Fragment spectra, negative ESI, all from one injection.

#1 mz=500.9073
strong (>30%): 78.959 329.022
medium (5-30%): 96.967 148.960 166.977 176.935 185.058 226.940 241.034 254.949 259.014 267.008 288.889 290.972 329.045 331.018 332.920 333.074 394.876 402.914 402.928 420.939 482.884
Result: Reads as inorganic or metal-containing ion. (p = 0.65). Retention 7.8 min.

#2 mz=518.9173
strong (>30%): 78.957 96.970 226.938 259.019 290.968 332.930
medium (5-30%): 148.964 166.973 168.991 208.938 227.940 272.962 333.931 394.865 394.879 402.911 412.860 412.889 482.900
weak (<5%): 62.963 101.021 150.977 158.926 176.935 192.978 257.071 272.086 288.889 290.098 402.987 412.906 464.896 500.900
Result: Reads as inorganic or metal-containing ion. (p = 0.65). Retention 7.8 min.

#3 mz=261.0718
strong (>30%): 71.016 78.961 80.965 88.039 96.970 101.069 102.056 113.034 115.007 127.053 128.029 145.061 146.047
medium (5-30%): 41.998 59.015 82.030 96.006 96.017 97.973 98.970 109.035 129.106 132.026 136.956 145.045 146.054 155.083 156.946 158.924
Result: Ion formula C9H13N2O7-; adduct and structure open. A better scan would help confirm this. Retention 7.8 min.

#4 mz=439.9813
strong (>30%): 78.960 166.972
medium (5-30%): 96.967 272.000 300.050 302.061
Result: Reads as inorganic or metal-containing ion. (p = 0.80). Retention 7.8 min.

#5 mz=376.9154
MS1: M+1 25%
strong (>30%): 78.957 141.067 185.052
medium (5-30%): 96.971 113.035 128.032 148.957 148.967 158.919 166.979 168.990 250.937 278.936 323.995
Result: Reads as inorganic or metal-containing ion. A better scan would help confirm this. (p = 0.78). Retention 7.8 min.

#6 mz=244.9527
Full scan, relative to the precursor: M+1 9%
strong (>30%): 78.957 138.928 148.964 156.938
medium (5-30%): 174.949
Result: Reads as inorganic or metal-containing ion. (p = 0.80). Retention 7.8 min.

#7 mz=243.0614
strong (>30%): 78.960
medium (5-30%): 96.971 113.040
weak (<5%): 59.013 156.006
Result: Best ion formula, uncertain: C9H11N2O6-. This ion alone may not settle the call. Much of the strong signal is not assigned to this ion. Retention 7.8 min.

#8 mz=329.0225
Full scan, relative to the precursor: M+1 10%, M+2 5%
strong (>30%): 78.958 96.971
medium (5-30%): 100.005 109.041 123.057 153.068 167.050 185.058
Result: C8H14N2O8PS-; most likely C8H15N2O8PS as [M-H]-. No structure assigned. Class: Carboxylic acids and derivatives. (p = 0.88). Retention 7.8 min.
Peak assignments: 78.958: O3P-; 96.971: H2O4P-; 100.005: C3H2NO3-; 167.050: C4H11N2O3S-
Possible structures for C8H15N2O8PS [M-H]- (probability): O=C(O)CNC(=O)C(CS)NC(=O)CCOP(=O)(O)O (in silico) 16%; not listed 84%

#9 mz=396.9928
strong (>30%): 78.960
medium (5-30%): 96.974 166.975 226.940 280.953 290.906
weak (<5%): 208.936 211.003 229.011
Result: Reads as inorganic or metal-containing ion. A better scan would help confirm this. (p = 0.78). Retention 7.8 min.

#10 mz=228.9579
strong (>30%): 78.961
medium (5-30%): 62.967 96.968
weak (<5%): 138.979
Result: Reads as inorganic or metal-containing ion. (p = 0.80) The spectrum may be mixed. Retention 7.8 min.

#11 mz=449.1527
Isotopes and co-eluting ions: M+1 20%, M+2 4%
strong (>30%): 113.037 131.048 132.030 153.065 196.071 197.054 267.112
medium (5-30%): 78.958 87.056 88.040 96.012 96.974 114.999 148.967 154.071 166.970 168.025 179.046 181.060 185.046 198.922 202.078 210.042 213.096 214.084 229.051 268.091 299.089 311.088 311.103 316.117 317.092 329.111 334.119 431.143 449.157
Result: C16H25N4O11-; most likely C16H26N4O11 as [M-H]-. No structure assigned. (p = 0.86). Retention 7.8 min.
Peak assignments: 87.056: C3H7N2O-; 88.040: C3H6NO2-; 113.037: C4H5N2O2-; 132.030: C4H6NO4-; 154.071: C4H12NO5-; 179.046: C8H7N2O3-; 181.060: C8H9N2O3-; 210.042: C9H8NO5-; 214.084: C8H12N3O4-; 267.112: C11H15N4O4-; 299.089: C12H15N2O7-; 311.088: C13H15N2O7-; 311.103: C12H15N4O6-; 316.117: C12H18N3O7-; 431.143: C16H23N4O10- (H2O lost); 449.157: C16H25N4O11- (precursor)

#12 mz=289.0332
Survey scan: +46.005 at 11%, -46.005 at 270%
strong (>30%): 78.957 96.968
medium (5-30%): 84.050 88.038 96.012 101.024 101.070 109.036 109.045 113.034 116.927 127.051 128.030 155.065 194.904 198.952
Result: Ion formula C7H14O10P-; adduct and structure open. A better scan would help confirm this. (p = 0.98). Retention 7.8 min.
Peak assignments: 96.968: H2O4P-; 101.024: C4H5O3-; 127.051: C3H12O3P-

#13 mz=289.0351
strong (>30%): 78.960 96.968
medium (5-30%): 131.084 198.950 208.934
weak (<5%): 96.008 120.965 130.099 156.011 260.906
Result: C7H14O10P-; most likely C7H15O10P as [M-H]-. No structure assigned. (p = 0.88). Retention 7.8 min.
Peak assignments: 78.960: O3P-; 96.968: H2O4P-
Possible structures (probability): glycero-manno-heptose 7-phosphate, O=P(O)(O)OCC(O)C1OC(O)C(O)C(O)C1O as [M-H]- 14%; Sedoheptulose 7-phosphate, O=C(CO)C(O)C(O)C(O)C(O)COP(=O)(O)O as [M-H]- 9%; COC(C(O)C(=O)OP(=O)(O)O)C(O)C(O)CO as [M-H]- 7%; Ribulose 5-phosphate, O=C(CO)C(O)C(O)COP(=O)(O)O as [M+CH3COO]- 7%; glycero-manno-heptose 1-phosphate, O=P(O)(O)OC1OC(C(O)CO)C(O)C(O)C1O as [M-H]- 5%; not listed 58%

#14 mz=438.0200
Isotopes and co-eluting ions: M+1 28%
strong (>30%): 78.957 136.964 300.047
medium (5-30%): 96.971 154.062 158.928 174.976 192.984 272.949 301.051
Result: Reads as inorganic or metal-containing ion. (p = 0.80). Retention 7.8 min.

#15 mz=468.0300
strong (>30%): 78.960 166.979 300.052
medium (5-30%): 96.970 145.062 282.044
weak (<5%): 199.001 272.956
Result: Reads as inorganic or metal-containing ion. A better scan would help confirm this. (p = 0.78). Retention 7.8 min.

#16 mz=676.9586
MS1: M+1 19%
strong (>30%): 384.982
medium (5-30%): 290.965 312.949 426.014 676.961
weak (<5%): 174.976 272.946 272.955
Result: Reads as inorganic or metal-containing ion. (p = 0.80). Retention 7.8 min.

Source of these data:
Organism or sample type: Homo sapiens
Mass spectrometer: ABI Sciex 6600 TripleTOF
Study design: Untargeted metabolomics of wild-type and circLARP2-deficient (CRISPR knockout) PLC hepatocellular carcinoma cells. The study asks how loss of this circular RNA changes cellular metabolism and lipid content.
Material: Cultured cells
Genotype: circLARP2 knockout
Strain: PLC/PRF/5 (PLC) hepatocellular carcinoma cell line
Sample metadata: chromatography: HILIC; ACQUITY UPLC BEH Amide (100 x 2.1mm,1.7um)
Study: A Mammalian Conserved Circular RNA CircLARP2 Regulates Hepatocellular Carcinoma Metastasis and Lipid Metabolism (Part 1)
